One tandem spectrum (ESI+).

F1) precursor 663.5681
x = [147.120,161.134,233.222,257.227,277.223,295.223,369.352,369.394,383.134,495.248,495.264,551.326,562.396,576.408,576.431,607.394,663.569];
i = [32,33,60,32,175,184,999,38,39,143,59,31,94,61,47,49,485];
annotation = ["","","","","","","C27H45+","","","","","","","","","","C45H75O3+ (precursor)"]
Annotation: Tentative composition C45H75O3+. This ion alone may not settle the call. Estimated probability 0.64. Retention time: 588 s.

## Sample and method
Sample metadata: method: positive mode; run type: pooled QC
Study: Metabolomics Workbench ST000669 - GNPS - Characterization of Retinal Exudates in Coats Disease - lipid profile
